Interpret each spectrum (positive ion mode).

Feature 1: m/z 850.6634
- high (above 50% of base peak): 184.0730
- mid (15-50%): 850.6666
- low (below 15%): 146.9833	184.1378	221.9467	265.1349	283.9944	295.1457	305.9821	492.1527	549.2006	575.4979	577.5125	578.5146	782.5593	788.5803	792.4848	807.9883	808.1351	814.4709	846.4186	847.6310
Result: A weak lead: PC O-42:5, C50H92NO7P, [M+H]+. Confidence 0.57. Observed at 611 s.
Peak assignments: m/z 146.9833 C4H4O4P+; m/z 578.5146 C36H68NO4+; m/z 850.6666 C50H93NO7P+ (precursor)

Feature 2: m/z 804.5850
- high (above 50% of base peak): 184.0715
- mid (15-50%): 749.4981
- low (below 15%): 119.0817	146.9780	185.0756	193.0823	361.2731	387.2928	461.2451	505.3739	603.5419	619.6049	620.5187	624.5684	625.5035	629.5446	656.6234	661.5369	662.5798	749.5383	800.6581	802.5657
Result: Best ion formula, uncertain: C47H83NO7P+. Observed at 589 s.
Peak assignments: m/z 361.2731 C23H37O3+; m/z 461.2451 C26H38O5P+; m/z 619.6049 C41H79O3+; m/z 624.5684 C42H74NO2+

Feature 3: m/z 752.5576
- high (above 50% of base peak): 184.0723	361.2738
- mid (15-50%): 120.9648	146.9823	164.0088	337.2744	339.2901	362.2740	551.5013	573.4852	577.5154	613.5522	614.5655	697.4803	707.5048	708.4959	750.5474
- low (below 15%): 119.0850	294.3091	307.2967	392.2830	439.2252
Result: Best ion formula, uncertain: C43H79NO7P+. Class: Glycerophospholipids. Confidence 0.74. Observed at 617 s.
Peak assignments: m/z 119.0850 C9H11+; m/z 146.9823 C4H4O4P+; m/z 164.0088 C4H7NO4P+; m/z 307.2967 C21H39O+; m/z 337.2744 C21H37O3+; m/z 339.2901 C21H39O3+; m/z 361.2738 C23H37O3+; m/z 439.2252 C23H36O6P+; m/z 551.5013 C35H67O4+; m/z 573.4852 C37H65O4+; m/z 577.5154 C37H69O4+; m/z 613.5522 C41H73O3+; m/z 707.5048 C41H72O7P+; m/z 708.4959 C40H71NO7P+

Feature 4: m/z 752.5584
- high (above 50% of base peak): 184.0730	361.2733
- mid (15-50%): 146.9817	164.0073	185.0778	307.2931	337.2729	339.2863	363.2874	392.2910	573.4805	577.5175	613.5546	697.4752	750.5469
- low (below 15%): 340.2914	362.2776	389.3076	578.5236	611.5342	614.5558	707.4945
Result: Best ion formula, uncertain: C43H79NO7P+. Class: Glycerophospholipids. Confidence 0.74. Observed at 593 s.
Peak assignments: m/z 337.2729 C21H37O3+; m/z 339.2863 C21H39O3+; m/z 361.2733 C23H37O3+; m/z 363.2874 C23H39O3+; m/z 577.5175 C37H69O4+; m/z 611.5342 C41H71O3+; m/z 613.5546 C41H73O3+; m/z 707.4945 C41H72O7P+

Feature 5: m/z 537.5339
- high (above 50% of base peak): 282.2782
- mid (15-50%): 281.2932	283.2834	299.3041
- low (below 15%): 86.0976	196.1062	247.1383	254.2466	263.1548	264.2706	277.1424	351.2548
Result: [M+H]+ of C34H68N2O2; a weak lead is N-[2-(hexadecanoylamino)ethyl]hexadecanamide, CCCCCCCCCCCCCCCC(=O)NCCNC(=O)CCCCCCCCCCCCCCC or something close to it. Class: Fatty Acyls. This scan alone may not settle the call. Confidence 0.59. Observed at 598 s.
Ranked candidates for C34H68N2O2 [M+H]+: N-[2-(hexadecanoylamino)ethyl]hexadecanamide, CCCCCCCCCCCCCCCC(=O)NCCNC(=O)CCCCCCCCCCCCCCC 59%; not listed 41%
Peak assignments: m/z 86.0976 C5H12N+; m/z 254.2466 C16H32NO+; m/z 281.2932 C18H37N2+; m/z 282.2782 C18H36NO+; m/z 299.3041 C18H39N2O+

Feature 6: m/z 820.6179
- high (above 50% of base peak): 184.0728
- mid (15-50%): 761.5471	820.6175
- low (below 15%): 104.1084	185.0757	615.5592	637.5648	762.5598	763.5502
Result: C48H87NO7P+; most likely C48H86NO7P as [M+H]+. No structure assigned. Confidence 0.81. Observed at 592 s.
Peak assignments: m/z 761.5471 C45H78O7P+; m/z 820.6175 C48H87NO7P+ (precursor)

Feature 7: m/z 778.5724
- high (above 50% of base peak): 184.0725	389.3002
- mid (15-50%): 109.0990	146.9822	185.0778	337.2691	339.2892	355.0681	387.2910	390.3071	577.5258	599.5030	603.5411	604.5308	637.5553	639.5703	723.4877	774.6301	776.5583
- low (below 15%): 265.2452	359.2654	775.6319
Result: Best ion formula, uncertain: C45H81NO7P+. Observed at 613 s.

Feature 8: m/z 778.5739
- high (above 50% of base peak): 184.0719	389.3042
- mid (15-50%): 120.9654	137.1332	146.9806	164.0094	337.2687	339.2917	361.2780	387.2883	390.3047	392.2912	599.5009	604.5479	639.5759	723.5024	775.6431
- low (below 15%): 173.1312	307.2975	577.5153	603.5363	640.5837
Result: Best ion formula, uncertain: C45H81NO7P+. Confidence 0.74. Observed at 616 s.
Peak assignments: m/z 137.1332 C10H17+; m/z 164.0094 C4H7NO4P+; m/z 173.1312 C13H17+; m/z 307.2975 C21H39O+; m/z 387.2883 C25H39O3+; m/z 389.3042 C25H41O3+; m/z 577.5153 C37H69O4+; m/z 599.5009 C39H67O4+; m/z 603.5363 C39H71O4+

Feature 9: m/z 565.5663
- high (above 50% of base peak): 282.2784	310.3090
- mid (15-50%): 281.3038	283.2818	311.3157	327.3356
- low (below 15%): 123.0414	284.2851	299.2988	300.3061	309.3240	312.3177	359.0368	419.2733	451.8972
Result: [M+H]+ of C36H72N2O2; probably N-[2-(hexadecanoylamino)ethyl]octadecanamide, CCCCCCCCCCCCCCCCCC(=O)NCCNC(=O)CCCCCCCCCCCCCCC or a near isomer. This scan alone may not settle the call. Confidence 0.74. Observed at 597 s.
Ranked candidates for C36H72N2O2 [M+H]+: N-[2-(hexadecanoylamino)ethyl]octadecanamide, CCCCCCCCCCCCCCCCCC(=O)NCCNC(=O)CCCCCCCCCCCCCCC 74%; not listed 26%
Peak assignments: m/z 282.2784 C18H36NO+; m/z 309.3240 C20H41N2+; m/z 310.3090 C20H40NO+; m/z 327.3356 C20H43N2O+

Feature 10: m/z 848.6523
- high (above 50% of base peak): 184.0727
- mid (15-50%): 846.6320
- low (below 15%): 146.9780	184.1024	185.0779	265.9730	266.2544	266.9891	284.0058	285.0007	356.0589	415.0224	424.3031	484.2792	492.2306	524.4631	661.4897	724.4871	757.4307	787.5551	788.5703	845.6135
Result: A weak lead: PC O-42:6, C50H90NO7P, [M+H]+. Confidence 0.57. Observed at 601 s.
Peak assignments: m/z 484.2792 C25H43NO6P+; m/z 524.4631 C32H62NO4+

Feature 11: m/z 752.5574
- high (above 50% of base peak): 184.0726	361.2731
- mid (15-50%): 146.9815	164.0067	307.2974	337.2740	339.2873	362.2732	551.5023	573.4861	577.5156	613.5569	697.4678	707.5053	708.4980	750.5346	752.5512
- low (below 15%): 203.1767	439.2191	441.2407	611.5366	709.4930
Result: Best ion formula, uncertain: C43H79NO7P+. Confidence 0.74. Observed at 626 s.
Peak assignments: m/z 307.2974 C21H39O+; m/z 337.2740 C21H37O3+; m/z 339.2873 C21H39O3+; m/z 361.2731 C23H37O3+; m/z 441.2407 C23H38O6P+; m/z 551.5023 C35H67O4+; m/z 573.4861 C37H65O4+; m/z 577.5156 C37H69O4+; m/z 611.5366 C41H71O3+; m/z 613.5569 C41H73O3+; m/z 707.5053 C41H72O7P+; m/z 708.4980 C40H71NO7P+; m/z 752.5512 C43H79NO7P+ (precursor)

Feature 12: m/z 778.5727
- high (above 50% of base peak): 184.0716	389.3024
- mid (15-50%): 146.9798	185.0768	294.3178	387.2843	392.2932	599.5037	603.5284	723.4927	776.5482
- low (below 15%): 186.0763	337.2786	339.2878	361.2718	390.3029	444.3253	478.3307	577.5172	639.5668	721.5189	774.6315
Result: C45H81NO7P+; most likely C45H80NO7P as [M+H]+. No structure assigned. Confidence 0.70. Observed at 593 s.
Peak assignments: m/z 339.2878 C21H39O3+; m/z 361.2718 C23H37O3+; m/z 389.3024 C25H41O3+; m/z 444.3253 C24H47NO4P+; m/z 478.3307 C24H49NO6P+; m/z 577.5172 C37H69O4+; m/z 599.5037 C39H67O4+; m/z 721.5189 C42H74O7P+

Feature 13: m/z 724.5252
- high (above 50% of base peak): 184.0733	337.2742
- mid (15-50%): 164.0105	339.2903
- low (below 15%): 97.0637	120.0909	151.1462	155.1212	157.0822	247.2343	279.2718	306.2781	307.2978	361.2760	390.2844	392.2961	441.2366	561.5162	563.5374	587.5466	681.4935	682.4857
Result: C41H75NO7P+; most likely C41H74NO7P as [M+H]+. No structure assigned. Confidence 0.79. Observed at 629 s.
Peak assignments: m/z 97.0637 C6H9O+; m/z 151.1462 C11H19+; m/z 164.0105 C4H7NO4P+; m/z 306.2781 C20H36NO+; m/z 307.2978 C21H39O+; m/z 337.2742 C21H37O3+; m/z 339.2903 C21H39O3+; m/z 441.2366 C23H38O6P+; m/z 563.5374 C37H71O3+

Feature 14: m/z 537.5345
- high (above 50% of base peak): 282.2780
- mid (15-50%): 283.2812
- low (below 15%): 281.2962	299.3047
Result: [M+H]+ of C34H68N2O2; a weak lead is N-[2-(hexadecanoylamino)ethyl]hexadecanamide, CCCCCCCCCCCCCCCC(=O)NCCNC(=O)CCCCCCCCCCCCCCC or something close to it. Confidence 0.68. Observed at 603 s.
Ranked candidates for C34H68N2O2 [M+H]+: N-[2-(hexadecanoylamino)ethyl]hexadecanamide, CCCCCCCCCCCCCCCC(=O)NCCNC(=O)CCCCCCCCCCCCCCC 68%; not listed 32%
Peak assignments: m/z 281.2962 C18H37N2+; m/z 282.2780 C18H36NO+; m/z 299.3047 C18H39N2O+

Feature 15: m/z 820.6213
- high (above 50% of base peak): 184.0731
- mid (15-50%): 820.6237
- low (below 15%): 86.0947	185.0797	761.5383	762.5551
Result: The ion is C48H87NO7P+. Confidence 0.98. Observed at 599 s.
Peak assignments: m/z 185.0797 C9H13O4+; m/z 820.6237 C48H87NO7P+ (precursor)

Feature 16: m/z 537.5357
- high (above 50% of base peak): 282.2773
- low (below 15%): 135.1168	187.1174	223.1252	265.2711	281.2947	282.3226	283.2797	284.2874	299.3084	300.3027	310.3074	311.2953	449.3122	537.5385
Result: [M+H]+ of C34H68N2O2; a weak lead is N-[2-(hexadecanoylamino)ethyl]hexadecanamide, CCCCCCCCCCCCCCCC(=O)NCCNC(=O)CCCCCCCCCCCCCCC or something close to it. Confidence 0.70. Observed at 597 s.
Ranked candidates for C34H68N2O2 [M+H]+: N-[2-(hexadecanoylamino)ethyl]hexadecanamide, CCCCCCCCCCCCCCCC(=O)NCCNC(=O)CCCCCCCCCCCCCCC 70%; not listed 30%
Peak assignments: m/z 135.1168 C10H15+; m/z 281.2947 C18H37N2+; m/z 282.2773 C18H36NO+; m/z 310.3074 C20H40NO+; m/z 311.2953 C20H39O2+; m/z 537.5385 C34H69N2O2+ (precursor)

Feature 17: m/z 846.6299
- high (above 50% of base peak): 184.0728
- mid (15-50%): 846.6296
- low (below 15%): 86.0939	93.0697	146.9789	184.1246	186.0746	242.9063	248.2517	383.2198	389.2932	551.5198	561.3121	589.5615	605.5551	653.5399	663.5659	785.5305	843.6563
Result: A weak lead: PC O-42:7, C50H88NO7P, [M+H]+. This scan alone may not settle the call. Confidence 0.55. Observed at 590 s.
Peak assignments: m/z 93.0697 C7H9+; m/z 551.5198 C39H67O+; m/z 589.5615 C36H78O3P+; m/z 846.6296 C50H89NO7P+ (precursor)

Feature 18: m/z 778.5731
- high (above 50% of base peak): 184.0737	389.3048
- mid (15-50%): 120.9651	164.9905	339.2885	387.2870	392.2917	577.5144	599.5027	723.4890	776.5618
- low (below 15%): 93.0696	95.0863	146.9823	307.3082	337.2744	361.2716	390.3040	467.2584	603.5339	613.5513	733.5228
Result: Best ion formula, uncertain: C45H81NO7P+. Confidence 0.77. Observed at 623 s.
Peak assignments: m/z 93.0696 C7H9+; m/z 95.0863 C7H11+; m/z 146.9823 C4H4O4P+; m/z 337.2744 C21H37O3+; m/z 339.2885 C21H39O3+; m/z 361.2716 C23H37O3+; m/z 387.2870 C25H39O3+; m/z 389.3048 C25H41O3+; m/z 467.2584 C25H40O6P+; m/z 599.5027 C39H67O4+; m/z 603.5339 C39H71O4+

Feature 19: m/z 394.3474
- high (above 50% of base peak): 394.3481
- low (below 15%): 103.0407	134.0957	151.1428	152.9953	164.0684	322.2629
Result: Tentatively DODPA, CC(C)(C)CC(C)(C)c1ccc(Nc2ccc(C(C)(C)CC(C)(C)C)cc2)cc1 (C28H43N, [M+H]+). Confidence 0.51. Observed at 629 s.
Ranked candidates for C28H43N [M+H]+: DODPA, CC(C)(C)CC(C)(C)c1ccc(Nc2ccc(C(C)(C)CC(C)(C)C)cc2)cc1 51%; not listed 49%
Peak assignments: m/z 134.0957 C9H12N+; m/z 394.3481 C28H44N+ (precursor)

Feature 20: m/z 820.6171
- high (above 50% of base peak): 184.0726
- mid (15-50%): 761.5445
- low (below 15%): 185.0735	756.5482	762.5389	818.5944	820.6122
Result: The ion is C48H87NO7P+. This scan alone may not settle the call. Confidence 0.96. Observed at 596 s.
Peak assignments: m/z 761.5445 C45H78O7P+; m/z 762.5389 C44H77NO7P+; m/z 820.6122 C48H87NO7P+ (precursor)

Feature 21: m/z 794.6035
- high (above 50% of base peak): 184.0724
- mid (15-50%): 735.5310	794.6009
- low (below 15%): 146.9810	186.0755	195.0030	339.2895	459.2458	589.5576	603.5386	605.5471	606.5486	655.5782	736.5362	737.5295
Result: C46H85NO7P+; most likely C46H84NO7P as [M+H]+. No structure assigned. This scan alone may not settle the call. Confidence 0.86. Observed at 614 s.
Peak assignments: m/z 195.0030 C5H8O6P+; m/z 339.2895 C21H39O3+; m/z 459.2458 C23H40O7P+; m/z 589.5576 C39H73O3+; m/z 603.5386 C39H71O4+; m/z 605.5471 C39H73O4+; m/z 655.5782 C40H80O4P+; m/z 735.5310 C43H76O7P+; m/z 794.6009 C46H85NO7P+ (precursor)

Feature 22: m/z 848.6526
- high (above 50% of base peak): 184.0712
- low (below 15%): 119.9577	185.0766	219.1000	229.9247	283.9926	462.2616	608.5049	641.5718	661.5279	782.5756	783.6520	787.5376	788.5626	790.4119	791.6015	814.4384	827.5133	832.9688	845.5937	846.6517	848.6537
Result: A weak lead: PC O-42:6, C50H90NO7P, [M+H]+. Confidence 0.57. Observed at 595 s.
Peak assignments: m/z 219.1000 C13H15O3+; m/z 661.5279 C41H74O4P+; m/z 782.5756 C48H81NO5P+

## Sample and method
Species: Homo sapiens
MS platform: maXis
Run details: blank injection
Material: sputum
Clinical group: cystic fibrosis
Method: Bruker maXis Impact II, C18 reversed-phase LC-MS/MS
Extract: ethyl acetate and methanol
Dataset: Longitudinal CF Sputum Samples
Repository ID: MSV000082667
